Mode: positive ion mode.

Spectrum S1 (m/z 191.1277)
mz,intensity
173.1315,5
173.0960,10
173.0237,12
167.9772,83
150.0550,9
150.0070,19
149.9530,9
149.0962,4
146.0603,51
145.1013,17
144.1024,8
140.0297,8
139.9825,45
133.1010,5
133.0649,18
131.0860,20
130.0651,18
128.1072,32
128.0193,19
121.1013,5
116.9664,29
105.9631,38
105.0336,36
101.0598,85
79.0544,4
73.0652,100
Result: Ion formula C9H19O4+; adduct and structure open. This scan alone may not settle the call. Much of the strong signal is not assigned to this ion. Eluted at 164 s.

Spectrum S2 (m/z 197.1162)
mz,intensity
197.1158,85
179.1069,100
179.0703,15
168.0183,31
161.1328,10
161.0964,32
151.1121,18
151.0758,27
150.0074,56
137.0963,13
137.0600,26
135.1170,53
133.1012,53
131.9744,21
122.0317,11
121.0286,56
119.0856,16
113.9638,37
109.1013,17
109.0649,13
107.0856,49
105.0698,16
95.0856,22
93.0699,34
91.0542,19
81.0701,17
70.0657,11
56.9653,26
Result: Mass differences fit CH2O2 + H2O to 133.1012. Small ions: 151.1121 C10H15O+, 151.0758 C9H11O2+, 137.0963 C9H13O+, 135.1170 C10H15+, 133.1012 C10H13+, 119.0856 C9H11+, 109.1013 C8H13+, 109.0649 C7H9O+, 107.0856 C8H11+, 105.0698 C8H9+, 95.0856 C7H11+, 93.0699 C7H9+, 91.0542 C7H7+, 81.0701 C6H9+. Eluted at 165 s.

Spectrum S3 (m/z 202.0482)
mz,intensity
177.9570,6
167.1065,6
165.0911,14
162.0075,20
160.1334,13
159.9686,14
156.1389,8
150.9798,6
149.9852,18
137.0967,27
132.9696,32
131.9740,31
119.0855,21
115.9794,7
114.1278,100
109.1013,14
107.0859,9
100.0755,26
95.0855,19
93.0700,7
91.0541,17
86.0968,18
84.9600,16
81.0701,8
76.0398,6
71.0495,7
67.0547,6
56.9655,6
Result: Small ions: 93.0700 C7H9+, 91.0541 C7H7+, 76.0398 C2H6NO2+, 71.0495 C4H7O+, 67.0547 C5H7+. Eluted at 165 s.

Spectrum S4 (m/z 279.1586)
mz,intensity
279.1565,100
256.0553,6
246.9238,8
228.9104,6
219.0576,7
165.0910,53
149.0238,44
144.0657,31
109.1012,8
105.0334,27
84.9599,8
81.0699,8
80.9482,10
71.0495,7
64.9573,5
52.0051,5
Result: Small ions: 109.1012 C8H13+, 81.0699 C6H9+, 71.0495 C4H7O+. Tentative formulas, best first: C10H24N4O3P+ (score 0.30, explains 65%). Eluted at 166 s.

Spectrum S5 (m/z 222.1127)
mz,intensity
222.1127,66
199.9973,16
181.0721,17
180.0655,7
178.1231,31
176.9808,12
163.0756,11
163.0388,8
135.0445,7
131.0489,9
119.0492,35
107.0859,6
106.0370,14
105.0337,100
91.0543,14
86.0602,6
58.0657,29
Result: C12H16NO3+; most likely C12H16NO3 as [M]+. No structure assigned. This scan alone may not settle the call. Eluted at 167 s.
Chance of each structure for C12H16NO3 [M]+: C[N+](C)(C)C(C(=O)O)C(=O)c1ccccc1 (in silico) (0.15); not listed (0.85)
Peak formulas, by exact mass: 58.0657 = C3H8N+; 86.0602 = C4H8NO+; 91.0543 = C7H7+; 105.0337 = C7H5O+; 107.0859 = C8H11+; 119.0492 = C8H7O+; 131.0489 = C9H7O+ loss of C3H9NO2; 135.0445 = C8H7O2+ loss of C4H9NO; 163.0388 = C9H7O3+ loss of C3H9N; 163.0756 = C10H11O2+ loss of C2H5NO; 178.1231 = C11H16NO+ loss of CO2; 180.0655 = C9H10NO3+ loss of C3H6; 222.1127 = precursor

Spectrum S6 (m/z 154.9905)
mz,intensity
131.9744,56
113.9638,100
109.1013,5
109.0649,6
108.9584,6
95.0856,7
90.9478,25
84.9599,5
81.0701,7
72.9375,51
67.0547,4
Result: Reads as inorganic or metal-containing ion. Eluted at 167 s.

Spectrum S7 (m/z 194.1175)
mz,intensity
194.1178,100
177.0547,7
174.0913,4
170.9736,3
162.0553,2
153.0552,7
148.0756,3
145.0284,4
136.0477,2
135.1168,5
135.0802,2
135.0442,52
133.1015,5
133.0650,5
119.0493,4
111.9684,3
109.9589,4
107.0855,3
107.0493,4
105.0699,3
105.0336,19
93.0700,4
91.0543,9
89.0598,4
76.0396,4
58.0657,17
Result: Tentative composition C11H16NO2+. Eluted at 168 s.
Peak formulas, by exact mass: 58.0657 = C3H8N+; 76.0396 = C2H6NO2+; 91.0543 = C7H7+; 93.0700 = C7H9+; 105.0336 = C7H5O+ loss of C4H11NO; 105.0699 = C8H9+ loss of C3H7NO2; 107.0493 = C7H7O+ loss of C4H9NO; 107.0855 = C8H11+ loss of C3H5NO2; 119.0493 = C8H7O+ loss of C3H9NO; 133.0650 = C9H9O+ loss of C2H7NO; 133.1015 = C10H13+ loss of CH3NO2; 135.0442 = C8H7O2+ loss of C3H9N; 135.0802 = C9H11O+ loss of C2H5NO; 135.1168 = C10H15+ loss of CHNO2; 148.0756 = C9H10NO+ loss of C2H6O; 194.1178 = precursor

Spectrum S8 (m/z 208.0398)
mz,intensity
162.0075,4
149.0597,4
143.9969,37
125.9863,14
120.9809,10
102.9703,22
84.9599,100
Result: Reads as calcium adduct ion (CaC7H10N3O2+). Eluted at 168 s.

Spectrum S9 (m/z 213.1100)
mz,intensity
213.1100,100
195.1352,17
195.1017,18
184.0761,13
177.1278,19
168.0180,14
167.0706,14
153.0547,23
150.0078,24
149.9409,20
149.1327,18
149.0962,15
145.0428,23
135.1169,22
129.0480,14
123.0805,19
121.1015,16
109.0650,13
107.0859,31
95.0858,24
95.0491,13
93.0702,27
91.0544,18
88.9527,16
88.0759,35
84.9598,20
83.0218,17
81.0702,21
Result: Small ions: 153.0547 C8H9O3+, 88.0759 C4H10NO+. Eluted at 169 s.

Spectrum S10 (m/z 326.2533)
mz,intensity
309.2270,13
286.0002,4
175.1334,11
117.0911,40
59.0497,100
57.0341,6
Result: Likely PPG (5), CC(O)COC(C)COC(C)COC(C)COC(C)CO (C15H32O6, [M+NH4]+). Class: Organooxygen compounds. Eluted at 170 s.
Chance of each structure for C15H32O6 [M+NH4]+: PPG (5), CC(O)COC(C)COC(C)COC(C)COC(C)CO (0.71); OCCCOCCCOCCCOCCCOCCCO (0.09); CC(O)COCC(C)OC(C)COCC(C)OC(C)CO (0.03); not listed (0.17)
Peak formulas, by exact mass: 57.0341 = C3H5O+; 59.0497 = C3H7O+; 117.0911 = C6H13O2+; 175.1334 = C9H19O3+; 309.2270 = C15H33O6+ loss of NH3

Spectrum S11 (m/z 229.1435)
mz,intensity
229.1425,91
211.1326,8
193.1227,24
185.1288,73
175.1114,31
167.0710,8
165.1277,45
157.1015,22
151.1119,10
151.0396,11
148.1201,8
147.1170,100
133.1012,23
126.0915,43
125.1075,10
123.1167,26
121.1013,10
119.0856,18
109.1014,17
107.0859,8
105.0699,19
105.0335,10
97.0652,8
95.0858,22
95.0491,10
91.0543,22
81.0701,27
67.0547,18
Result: A weak lead: FA 12:2;O2, C12H20O4, [M+H]+. Eluted at 171 s.
Peak formulas, by exact mass: 67.0547 = C5H7+; 81.0701 = C6H9+; 91.0543 = C7H7+; 95.0491 = C6H7O+; 95.0858 = C7H11+; 97.0652 = C6H9O+; 105.0335 = C7H5O+; 105.0699 = C8H9+; 107.0859 = C8H11+; 109.1014 = C8H13+; 119.0856 = C9H11+; 121.1013 = C9H13+; 123.1167 = C9H15+; 133.1012 = C10H13+ loss of C2H8O4; 147.1170 = C11H15+ loss of CH6O4; 151.1119 = C10H15O+ loss of C2H6O3; 157.1015 = C12H13+ loss of H8O4; 165.1277 = C11H17O+ loss of CH2O2 + H2O; 167.0710 = C9H11O3+ loss of C3H10O; 175.1114 = C12H15O+ loss of 3 H2O; 193.1227 = C12H17O2+ loss of 2 H2O; 211.1326 = C12H19O3+ loss of H2O; 229.1425 = precursor

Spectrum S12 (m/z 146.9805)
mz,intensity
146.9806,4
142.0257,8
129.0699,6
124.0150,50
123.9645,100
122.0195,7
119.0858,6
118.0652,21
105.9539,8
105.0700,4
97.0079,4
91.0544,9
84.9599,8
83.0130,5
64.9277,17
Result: Not annotated. Eluted at 171 s.

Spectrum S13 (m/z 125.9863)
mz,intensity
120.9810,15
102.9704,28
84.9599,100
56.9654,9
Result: Reads as calcium adduct ion (CaC3H4NO2+). Eluted at 172 s.

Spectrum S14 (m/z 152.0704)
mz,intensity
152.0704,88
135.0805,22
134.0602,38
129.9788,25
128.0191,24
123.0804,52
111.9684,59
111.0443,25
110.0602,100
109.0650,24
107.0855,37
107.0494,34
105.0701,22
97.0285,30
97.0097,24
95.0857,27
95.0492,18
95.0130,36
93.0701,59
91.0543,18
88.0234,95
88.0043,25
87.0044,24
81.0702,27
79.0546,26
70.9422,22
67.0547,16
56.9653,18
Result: Tentative composition C8H10NO2+. Eluted at 173 s.

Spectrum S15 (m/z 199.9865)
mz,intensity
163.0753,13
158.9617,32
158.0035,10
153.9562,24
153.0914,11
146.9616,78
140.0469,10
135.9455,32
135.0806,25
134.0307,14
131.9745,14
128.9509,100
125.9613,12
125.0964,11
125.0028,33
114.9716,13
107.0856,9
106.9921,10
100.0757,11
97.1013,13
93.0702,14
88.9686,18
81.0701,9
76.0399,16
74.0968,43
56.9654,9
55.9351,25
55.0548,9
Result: Reads as inorganic or metal-containing ion. Eluted at 173 s.

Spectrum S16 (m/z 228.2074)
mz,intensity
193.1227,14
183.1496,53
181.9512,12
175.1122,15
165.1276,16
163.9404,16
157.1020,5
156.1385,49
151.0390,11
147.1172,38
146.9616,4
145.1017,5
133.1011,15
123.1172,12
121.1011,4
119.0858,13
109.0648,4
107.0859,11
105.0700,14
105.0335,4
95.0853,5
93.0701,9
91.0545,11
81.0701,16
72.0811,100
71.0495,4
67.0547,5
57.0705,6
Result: Tentative composition C12H26N3O+. This scan alone may not settle the call. Eluted at 174 s.
Peak formulas, by exact mass: 57.0705 = C4H9+; 67.0547 = C5H7+; 71.0495 = C4H7O+; 72.0811 = C4H10N+; 81.0701 = C6H9+; 91.0545 = C7H7+; 93.0701 = C7H9+; 95.0853 = C7H11+; 105.0335 = C7H5O+; 105.0700 = C8H9+; 107.0859 = C8H11+; 109.0648 = C7H9O+; 119.0858 = C9H11+; 121.1011 = C9H13+; 123.1172 = C9H15+; 156.1385 = C9H18NO+ loss of C3H8N2; 183.1496 = C10H19N2O+ loss of C2H7N

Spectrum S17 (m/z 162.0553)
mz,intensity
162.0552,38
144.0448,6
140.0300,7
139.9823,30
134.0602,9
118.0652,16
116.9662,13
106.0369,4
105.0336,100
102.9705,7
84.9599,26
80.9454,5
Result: Tentative composition C9H8NO2+. Eluted at 174 s.
Chance of each structure: Hippuric acid, O=C(O)CNC(=O)c1ccccc1 as [M+H-H2O]+ (0.30); 2-phenyloxazol-5(4H)-one, O=C1CN=C(c2ccccc2)O1 as [M+H]+ (0.03); not listed (0.67)
Peak formulas, by exact mass: 105.0336 = C7H5O+ loss of C2H3NO; 118.0652 = C8H8N+ loss of CO2; 134.0602 = C8H8NO+ loss of CO; 144.0448 = C9H6NO+ loss of H2O; 162.0552 = precursor

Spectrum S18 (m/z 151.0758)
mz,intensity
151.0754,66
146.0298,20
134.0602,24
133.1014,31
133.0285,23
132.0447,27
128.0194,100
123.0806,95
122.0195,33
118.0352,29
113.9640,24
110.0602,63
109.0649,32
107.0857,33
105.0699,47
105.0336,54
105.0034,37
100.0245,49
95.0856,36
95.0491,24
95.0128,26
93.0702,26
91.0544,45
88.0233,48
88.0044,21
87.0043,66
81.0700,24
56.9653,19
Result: Ion formula C9H11O2+; adduct and structure open. Possibly formed in the source. Eluted at 175 s.

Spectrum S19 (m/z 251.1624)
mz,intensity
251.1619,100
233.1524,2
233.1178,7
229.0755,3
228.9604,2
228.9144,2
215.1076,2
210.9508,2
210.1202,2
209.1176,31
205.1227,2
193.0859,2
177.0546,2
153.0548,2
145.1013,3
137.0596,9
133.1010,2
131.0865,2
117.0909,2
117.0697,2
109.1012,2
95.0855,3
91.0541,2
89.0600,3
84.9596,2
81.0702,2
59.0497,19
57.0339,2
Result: Small ions: 153.0548 C8H9O3+, 145.1013 C11H13+, 133.1010 C10H13+, 117.0909 C6H13O2+, 117.0697 C9H9+, 109.1012 C8H13+, 95.0855 C7H11+, 91.0541 C7H7+, 89.0600 C4H9O2+, 81.0702 C6H9+, 59.0497 C3H7O+, 57.0339 C3H5O+. Eluted at 175 s.

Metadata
Acquired on: Q Exactive
Run type: blank
Method: C18 positive ESI, Q Exactive
Data set: Amerindians UrbanizationGradient
Keywords: feces, urine, skin, urban
